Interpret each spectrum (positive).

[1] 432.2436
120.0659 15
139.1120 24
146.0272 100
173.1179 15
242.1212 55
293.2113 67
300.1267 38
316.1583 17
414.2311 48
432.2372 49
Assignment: C21H38NO6S+; most likely C21H37NO6S as [M+H]+. No structure assigned. Eluted at 6.2 min.
Assigned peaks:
414.2311 C21H36NO5S+ loss of H2O
316.1583 C15H26NO4S+
300.1267 C14H22NO4S+
293.2113 C18H29O3+
242.1212 C12H20NO2S+
173.1179 C9H17O3+
146.0272 C5H8NO2S+
139.1120 C9H15O+
120.0659 C4H10NO3+

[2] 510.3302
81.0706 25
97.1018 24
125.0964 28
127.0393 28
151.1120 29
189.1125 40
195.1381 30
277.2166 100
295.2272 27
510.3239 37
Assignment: C24H48NO10+; most likely C24H44O10 as [M+NH4]+. No structure assigned. Eluted at 6.0 min.
Assigned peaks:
510.3239 C24H48NO10+ (precursor)
277.2166 C18H29O2+
195.1381 C12H19O2+
189.1125 C9H17O4+
151.1120 C10H15O+
127.0393 C6H7O3+
125.0964 C8H13O+
97.1018 C7H13+
81.0706 C6H9+

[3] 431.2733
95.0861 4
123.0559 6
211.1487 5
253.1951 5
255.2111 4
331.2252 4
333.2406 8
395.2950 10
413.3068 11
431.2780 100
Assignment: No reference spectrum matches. Formula: undetermined. Small ions: 123.0559 C6H7N2O+, 95.0861 C7H11+. Eluted at 7.0 min.

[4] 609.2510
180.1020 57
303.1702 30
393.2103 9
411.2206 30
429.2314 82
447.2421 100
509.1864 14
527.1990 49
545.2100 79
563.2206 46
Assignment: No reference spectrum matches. Formula: undetermined. Eluted at 6.2 min.

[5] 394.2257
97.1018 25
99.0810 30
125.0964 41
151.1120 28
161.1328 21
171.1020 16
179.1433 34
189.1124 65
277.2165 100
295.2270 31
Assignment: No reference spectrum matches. Formula: undetermined. Small ions: 171.1020 C9H15O3+, 161.1328 C12H17+, 151.1120 C10H15O+, 125.0964 C8H13O+, 99.0810 C6H11O+, 97.1018 C7H13+. Eluted at 6.4 min.

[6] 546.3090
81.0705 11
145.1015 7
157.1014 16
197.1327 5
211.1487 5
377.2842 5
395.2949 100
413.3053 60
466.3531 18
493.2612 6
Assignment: C27H48NO8S+; most likely C27H44O8S as [M+NH4]+. No structure assigned. Eluted at 7.4 min.

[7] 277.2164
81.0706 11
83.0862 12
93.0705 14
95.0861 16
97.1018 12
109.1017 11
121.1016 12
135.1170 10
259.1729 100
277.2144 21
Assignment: Ion formula C18H29O2+; adduct and structure open. Eluted at 6.9 min.

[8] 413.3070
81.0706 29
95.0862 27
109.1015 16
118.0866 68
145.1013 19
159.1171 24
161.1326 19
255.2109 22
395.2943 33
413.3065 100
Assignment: Ion formula C27H41O3+; adduct and structure open. Eluted at 6.8 min.
Candidates, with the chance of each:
7% Calcipotriol, C=C1C(=CC=C2CCCC3(C)C2CCC3C(C)C=CC(O)C2CC2)CC(O)CC1O as [M+H]+
3% CC(CCC(O)C(C)C(=O)O)C1CCC2C3C(O)C=C4CC(O)CCC4(C)C3CCC12C as [M+H-2H2O]+
90% something else
Assigned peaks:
413.3065 C27H41O3+ (precursor)
395.2943 C27H39O2+ loss of H2O
255.2109 C19H27+
161.1326 C12H17+
159.1171 C12H15+
145.1013 C11H13+
109.1015 C8H13+
95.0862 C7H11+
81.0706 C6H9+

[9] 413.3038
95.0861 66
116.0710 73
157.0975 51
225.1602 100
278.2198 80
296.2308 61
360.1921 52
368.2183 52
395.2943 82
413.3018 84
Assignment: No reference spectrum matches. Formula: undetermined. Mass differences fit H2O to 395.2943. Small ions: 157.0975 C7H13N2O2+, 116.0710 C5H10NO2+, 95.0861 C7H11+. Eluted at 6.1 min.

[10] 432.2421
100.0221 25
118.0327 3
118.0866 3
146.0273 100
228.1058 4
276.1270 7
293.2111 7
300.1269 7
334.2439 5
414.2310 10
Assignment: C21H38NO6S+; most likely C21H37NO6S as [M+H]+. No structure assigned. A better scan would help confirm this. Eluted at 6.4 min.
Candidates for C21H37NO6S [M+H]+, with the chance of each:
9% CCCCCC(O)C(C=CC(=O)CCCCCCCC(=O)O)SCC(N)C(=O)O (in silico)
5% CCCCCC1OC1C(CC(=O)CCCCCCCC(=O)O)SCC(N)C(=O)O (in silico)
86% something else
Assigned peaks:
414.2310 C21H36NO5S+ loss of H2O
300.1269 C14H22NO4S+
293.2111 C18H29O3+
276.1270 C12H22NO4S+
146.0273 C5H8NO2S+
100.0221 C4H6NS+

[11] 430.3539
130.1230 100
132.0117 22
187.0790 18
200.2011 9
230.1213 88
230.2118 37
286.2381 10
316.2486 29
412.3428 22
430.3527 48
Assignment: Best ion formula, uncertain: C24H48NO5+. A better scan would help confirm this. Eluted at 7.6 min.
Assigned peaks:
430.3527 C24H48NO5+ (precursor)
412.3428 C24H46NO4+ loss of H2O
316.2486 C17H34NO4+
286.2381 C16H32NO3+
230.2118 C13H28NO2+
200.2011 C12H26NO+
130.1230 C7H16NO+

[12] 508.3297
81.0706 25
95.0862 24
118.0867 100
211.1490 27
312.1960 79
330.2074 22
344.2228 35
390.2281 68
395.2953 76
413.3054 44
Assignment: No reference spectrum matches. Candidate ion formulas, none certain: C28H46NO7+, score 0.13. Small ions: 118.0867 C5H12NO2+, 95.0862 C7H11+, 81.0706 C6H9+. Eluted at 7.1 min.

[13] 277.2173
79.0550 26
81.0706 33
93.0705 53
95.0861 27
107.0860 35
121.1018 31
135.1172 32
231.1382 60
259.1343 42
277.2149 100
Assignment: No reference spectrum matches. Formula: undetermined. Small ions: 135.1172 C10H15+, 121.1018 C9H13+, 107.0860 C8H11+, 95.0861 C7H11+, 93.0705 C7H9+, 81.0706 C6H9+, 79.0550 C6H7+. Eluted at 7.4 min.

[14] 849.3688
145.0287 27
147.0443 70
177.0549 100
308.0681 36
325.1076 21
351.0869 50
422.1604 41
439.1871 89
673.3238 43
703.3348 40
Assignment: C47H53N4O11+; most likely C47H52N4O11 as [M+H]+. No structure assigned. Eluted at 6.5 min.
Assigned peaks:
703.3348 C38H47N4O9+
673.3238 C37H45N4O8+
439.1871 C24H27N2O6+
422.1604 C24H24NO6+
308.0681 C16H10N3O4+
177.0549 C10H9O3+
147.0443 C9H7O2+
145.0287 C9H5O2+

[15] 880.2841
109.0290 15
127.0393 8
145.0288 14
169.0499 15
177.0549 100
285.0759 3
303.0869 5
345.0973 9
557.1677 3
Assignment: [M+NH4]+ of C40H46O21; a weak lead is COc1cc(C=CC(=O)OCC2OC(COC(C)=O)(OC3OC(COC(C)=O)C(O)C(OC(C)=O)C3OC(C)=O)C(OC(=O)C=Cc3ccc(O)c(OC)c3)C2O)ccc1O or something close to it. Likely class: Carboxylic acids and derivatives. Eluted at 7.2 min.
Candidates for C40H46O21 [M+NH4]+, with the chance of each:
30% COc1cc(C=CC(=O)OCC2OC(COC(C)=O)(OC3OC(COC(C)=O)C(OC(C)=O)C(O)C3OC(C)=O)C(OC(=O)C=Cc3ccc(O)c(OC)c3)C2O)ccc1O
19% COc1cc(C=CC(=O)OCC2OC(COC(C)=O)(OC3OC(COC(C)=O)C(O)C(OC(C)=O)C3OC(C)=O)C(OC(=O)C=Cc3ccc(O)c(OC)c3)C2O)ccc1O
9% COc1cc(C=CC(=O)OCC2OC(COC(C)=O)(OC3OC(COC(C)=O)C(OC(C)=O)C(OC(C)=O)C3O)C(OC(=O)C=Cc3ccc(O)c(OC)c3)C2O)ccc1O
42% something else
Assigned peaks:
345.0973 C18H17O7+
303.0869 C16H15O6+
177.0549 C10H9O3+
169.0499 C8H9O4+
145.0288 C9H5O2+
127.0393 C6H7O3+
109.0290 C6H5O2+

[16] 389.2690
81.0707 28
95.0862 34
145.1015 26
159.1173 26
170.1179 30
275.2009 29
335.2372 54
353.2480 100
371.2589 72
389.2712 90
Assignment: Ion formula C24H37O4+; adduct and structure open. Likely class: Steroids and steroid derivatives. Eluted at 7.5 min.
Candidates, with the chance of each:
30% CC(CCC(=O)O)C1CCC2C3C(=O)C(O)C4CC(O)CCC4(C)C3CCC12C as [M+H-H2O]+
7% 9(11),(5beta)-Cholenic acid-3alpha-ol-12-one, CC(CCC(=O)O)C1CCC2C3CCC4CC(O)CCC4(C)C3=CC(=O)C12C as [M+H]+
5% 3beta-Hydroxy-11-oxo-5beta-chol-8-en-24-oic Acid, CC(CCC(=O)O)C1CCC2C3=C(C(=O)CC21C)C1(C)CCC(O)CC1CC3 as [M+H]+
4% 3,6-Diketocholanic acid, CC(CCC(=O)O)C1CCC2C3CC(=O)C4CC(=O)CCC4(C)C3CCC12C as [M+H]+
54% something else
Assigned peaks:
389.2712 C24H37O4+ (precursor)
371.2589 C24H35O3+ loss of H2O
353.2480 C24H33O2+ loss of 2 H2O
335.2372 C24H31O+ loss of 3 H2O
275.2009 C18H27O2+
159.1173 C12H15+
145.1015 C11H13+
95.0862 C7H11+
81.0707 C6H9+

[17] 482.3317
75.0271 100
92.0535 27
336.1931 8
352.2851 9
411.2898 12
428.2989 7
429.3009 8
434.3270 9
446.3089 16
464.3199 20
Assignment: [M+H]+ of C27H47NO4S; best candidate, uncertain: CSCCNC(=O)CCC(C)C1CCC2C3C(O)C(O)C4CC(O)CCC4(C)C3CCC12C. Likely class: Steroids and steroid derivatives. Eluted at 7.1 min.
Candidates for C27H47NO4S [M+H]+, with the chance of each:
56% CSCCNC(=O)CCC(C)C1CCC2C3C(O)C(O)C4CC(O)CCC4(C)C3CCC12C
17% CSCCNC(=O)CCC(C)C1CCC2C3C(O)CC4CC(O)CCC4(C)C3CC(O)C12C
27% something else
Assigned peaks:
464.3199 C27H46NO3S+ loss of H2O
446.3089 C27H44NO2S+ loss of 2 H2O
434.3270 C26H44NO4+ loss of CH4S
428.2989 C27H42NOS+ loss of 3 H2O
352.2851 C21H38NO3+
92.0535 C3H10NS+
75.0271 C3H7S+

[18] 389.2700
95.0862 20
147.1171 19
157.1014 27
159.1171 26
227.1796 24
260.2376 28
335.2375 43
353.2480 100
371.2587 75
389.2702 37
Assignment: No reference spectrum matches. Formula: undetermined. Mass differences fit H2O to 371.2587, 3 H2O to 335.2375. Small ions: 159.1171 C12H15+, 157.1014 C12H13+, 147.1171 C11H15+, 95.0862 C7H11+. Eluted at 6.4 min.

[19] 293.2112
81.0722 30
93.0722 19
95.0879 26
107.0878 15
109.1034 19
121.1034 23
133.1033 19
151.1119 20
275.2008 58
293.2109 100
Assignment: Ion formula C18H29O3+; adduct and structure open. A better scan would help confirm this. Eluted at 6.3 min.

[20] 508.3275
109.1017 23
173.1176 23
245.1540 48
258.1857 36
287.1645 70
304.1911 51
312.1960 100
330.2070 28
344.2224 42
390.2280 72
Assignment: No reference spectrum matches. Candidate ion formulas, none certain: C28H46NO7+, score 0.77. Under C28H46NO7+: peaks explained: 390.2280 C22H32NO5+, 344.2224 C21H30NO3+, 330.2070 C20H28NO3+, 304.1911 C18H26NO3+, 287.1645 C18H23O3+, 258.1857 C17H24NO+, 245.1540 C16H21O2+, 173.1176 C9H17O3+, 109.1017 C8H13+. Eluted at 7.0 min.

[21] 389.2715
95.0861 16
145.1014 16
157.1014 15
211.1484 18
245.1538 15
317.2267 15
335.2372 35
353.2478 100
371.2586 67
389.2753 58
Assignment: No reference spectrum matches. Formula: undetermined. Small ions: 157.1014 C12H13+, 145.1014 C11H13+, 95.0861 C7H11+. Eluted at 6.5 min.

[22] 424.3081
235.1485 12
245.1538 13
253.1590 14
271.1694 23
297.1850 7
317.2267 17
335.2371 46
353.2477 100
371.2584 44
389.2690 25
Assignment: [M+NH4]+ of C24H38O5; best candidate, uncertain: 7-Ketodeoxycholic acid, CC(CCC(=O)O)C1CCC2C3C(=O)CC4CC(O)CCC4(C)C3CC(O)C12C. Likely class: Steroids and steroid derivatives. Eluted at 6.8 min.
Candidates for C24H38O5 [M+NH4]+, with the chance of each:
65% 7-Ketodeoxycholic acid, CC(CCC(=O)O)C1CCC2C3C(=O)CC4CC(O)CCC4(C)C3CC(O)C12C
35% something else
Assigned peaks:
389.2690 C24H37O4+ loss of H2O + NH3
371.2584 C24H35O3+ loss of 2 H2O + NH3
353.2477 C24H33O2+ loss of H9NO3
335.2371 C24H31O+ loss of H11NO4

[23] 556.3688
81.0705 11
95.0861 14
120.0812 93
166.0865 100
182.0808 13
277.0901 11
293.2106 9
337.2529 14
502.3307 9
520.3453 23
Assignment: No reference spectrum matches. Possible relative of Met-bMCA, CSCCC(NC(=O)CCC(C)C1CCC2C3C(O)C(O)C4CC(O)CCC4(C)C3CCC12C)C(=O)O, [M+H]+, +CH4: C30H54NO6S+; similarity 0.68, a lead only. Formula: undetermined. Small ions: 120.0812 C8H10N+, 95.0861 C7H11+, 81.0705 C6H9+. Eluted at 7.5 min.

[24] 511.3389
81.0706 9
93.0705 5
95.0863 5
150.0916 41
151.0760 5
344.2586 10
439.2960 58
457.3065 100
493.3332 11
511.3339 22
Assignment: C27H47N2O7+; most likely C27H46N2O7 as [M+H]+. No structure assigned. Likely class: Fatty Acyls. Eluted at 6.7 min.
Assigned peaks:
511.3339 C27H47N2O7+ (precursor)
457.3065 C27H41N2O4+ loss of 3 H2O
439.2960 C27H39N2O3+ loss of H8O4
344.2586 C22H34NO2+
151.0760 C9H11O2+
150.0916 C9H12NO+
95.0863 C7H11+
93.0705 C7H9+
81.0706 C6H9+

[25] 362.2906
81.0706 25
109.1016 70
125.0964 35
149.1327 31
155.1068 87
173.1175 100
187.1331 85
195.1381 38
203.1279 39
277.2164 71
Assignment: C19H40NO5+; most likely C19H36O5 as [M+NH4]+. No structure assigned. Likely class: Fatty Acyls. Eluted at 7.5 min.
Assigned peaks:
277.2164 C18H29O2+ loss of CH11NO3
203.1279 C10H19O4+
195.1381 C12H19O2+
187.1331 C10H19O3+
173.1175 C9H17O3+
155.1068 C9H15O2+
149.1327 C11H17+
125.0964 C8H13O+
109.1016 C8H13+
81.0706 C6H9+

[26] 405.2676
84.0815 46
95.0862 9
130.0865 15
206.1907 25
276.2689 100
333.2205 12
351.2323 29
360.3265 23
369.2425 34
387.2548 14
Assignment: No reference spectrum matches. Formula: undetermined. Small ions: 130.0865 C6H12NO2+, 95.0862 C7H11+, 84.0815 C5H10N+. Eluted at 6.8 min.

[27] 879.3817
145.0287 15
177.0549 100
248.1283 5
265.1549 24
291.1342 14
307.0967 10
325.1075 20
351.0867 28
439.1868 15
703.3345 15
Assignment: C48H55N4O12+; most likely C48H54N4O12 as [M+H]+. No structure assigned. Eluted at 6.5 min.
Assigned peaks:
703.3345 C38H47N4O9+
439.1868 C24H27N2O6+
325.1075 C19H17O5+
307.0967 C19H15O4+
291.1342 C15H19N2O4+
265.1549 C14H21N2O3+
248.1283 C14H18NO3+
177.0549 C10H9O3+
145.0287 C9H5O2+

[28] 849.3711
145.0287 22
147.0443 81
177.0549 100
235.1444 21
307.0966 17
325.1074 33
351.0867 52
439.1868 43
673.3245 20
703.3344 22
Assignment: C47H53N4O11+; most likely C47H52N4O11 as [M+H]+. No structure assigned. Eluted at 6.5 min.
Assigned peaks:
703.3344 C38H47N4O9+
673.3245 C37H45N4O8+
439.1868 C24H27N2O6+
325.1074 C19H17O5+
307.0966 C19H15O4+
235.1444 C13H19N2O2+
177.0549 C10H9O3+
147.0443 C9H7O2+
145.0287 C9H5O2+

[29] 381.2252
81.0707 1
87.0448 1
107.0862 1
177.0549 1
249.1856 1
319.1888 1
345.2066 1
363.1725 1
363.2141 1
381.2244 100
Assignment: Best ion formula, uncertain: C19H34NaO6+. A better scan would help confirm this. Eluted at 6.0 min.
Assigned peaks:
381.2244 C19H34NaO6+ (precursor)
363.2141 C19H32NaO5+ loss of H2O
319.1888 C17H28NaO4+ loss of C2H6O2
249.1856 C16H25O2+
177.0549 C10H9O3+
107.0862 C8H11+
87.0448 C4H7O2+
81.0707 C6H9+

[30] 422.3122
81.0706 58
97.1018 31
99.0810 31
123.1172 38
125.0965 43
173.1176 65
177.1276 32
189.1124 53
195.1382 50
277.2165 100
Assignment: Probably MG 18:1;O3, C21H40O7, as [M+NH4]+. Eluted at 6.4 min.
Assigned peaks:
277.2165 C18H29O2+
195.1382 C12H19O2+
189.1124 C9H17O4+
177.1276 C12H17O+
173.1176 C9H17O3+
125.0965 C8H13O+
123.1172 C9H15+
99.0810 C6H11O+
97.1018 C7H13+
81.0706 C6H9+

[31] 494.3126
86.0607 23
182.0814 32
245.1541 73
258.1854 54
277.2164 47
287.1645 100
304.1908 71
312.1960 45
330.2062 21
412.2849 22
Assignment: C27H44NO7+; most likely C27H43NO7 as [M+H]+. No structure assigned. Eluted at 6.2 min.
Assigned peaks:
412.2849 C26H38NO3+ loss of CH6O4
330.2062 C20H28NO3+
304.1908 C18H26NO3+
287.1645 C18H23O3+
277.2164 C18H29O2+
258.1854 C17H24NO+
245.1541 C16H21O2+
182.0814 C9H12NO3+
86.0607 C4H8NO+

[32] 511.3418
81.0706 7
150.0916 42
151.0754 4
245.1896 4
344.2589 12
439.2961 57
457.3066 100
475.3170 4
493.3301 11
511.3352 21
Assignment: C27H47N2O7+; most likely C27H46N2O7 as [M+H]+. No structure assigned. Likely class: Fatty Acyls. Eluted at 6.7 min.
Assigned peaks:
511.3352 C27H47N2O7+ (precursor)
493.3301 C27H45N2O6+ loss of H2O
475.3170 C27H43N2O5+ loss of 2 H2O
457.3066 C27H41N2O4+ loss of 3 H2O
439.2961 C27H39N2O3+ loss of H8O4
344.2589 C22H34NO2+
150.0916 C9H12NO+
81.0706 C6H9+

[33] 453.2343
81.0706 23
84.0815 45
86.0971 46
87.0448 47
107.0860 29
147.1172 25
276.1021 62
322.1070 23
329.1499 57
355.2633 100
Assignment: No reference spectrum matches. Formula: undetermined. Small ions: 147.1172 C11H15+, 107.0860 C8H11+, 87.0448 C4H7O2+, 86.0971 C5H12N+, 84.0815 C5H10N+, 81.0706 C6H9+. Eluted at 6.2 min.

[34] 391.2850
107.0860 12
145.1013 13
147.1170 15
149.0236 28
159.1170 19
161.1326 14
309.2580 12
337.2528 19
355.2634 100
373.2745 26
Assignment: Likely 12-Ketolithocholic acid, CC(CCC(=O)O)C1CCC2C3CCC4CC(O)CCC4(C)C3CC(=O)C12C or a close isomer (C24H38O4, [M+H]+). Likely class: Steroids and steroid derivatives. Eluted at 7.7 min.
Candidates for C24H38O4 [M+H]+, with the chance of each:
19% 12-Ketolithocholic acid, CC(CCC(=O)O)C1CCC2C3CCC4CC(O)CCC4(C)C3CC(=O)C12C
12% 3beta-Hydroxy-11-oxo-5beta-cholan-24-oic Acid, CC(CCC(=O)O)C1CCC2C3CCC4CC(O)CCC4(C)C3C(=O)CC12C
6% 3alpha,7beta-Dihydroxy-5beta-chol-22-en-24-oic Acid, CC(C=CC(=O)O)C1CCC2C3C(O)CC4CC(O)CCC4(C)C3CCC12C
5% 7beta-Hydroxy-12-oxo-5beta-cholan-24-oic Acid, CC(CCC(=O)O)C1CCC2C3C(O)CC4CCCCC4(C)C3CC(=O)C12C
58% something else
Assigned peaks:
373.2745 C24H37O3+ loss of H2O
355.2634 C24H35O2+ loss of 2 H2O
337.2528 C24H33O+ loss of 3 H2O
309.2580 C23H33+ loss of CH6O4
161.1326 C12H17+
159.1170 C12H15+
149.0236 C8H5O3+
147.1170 C11H15+
145.1013 C11H13+
107.0860 C8H11+

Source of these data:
Sample origin: Mus musculus
Instrument: Q Exactive
Preparation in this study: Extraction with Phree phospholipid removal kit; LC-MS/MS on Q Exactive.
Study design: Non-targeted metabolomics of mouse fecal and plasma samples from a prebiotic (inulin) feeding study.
Extract: Phree phospholipid removal kit
Treatment: inulin prebiotic
Material: feces
Dataset: Plasma and Fecal Samples
Tags: metabolomics, plasma
Repository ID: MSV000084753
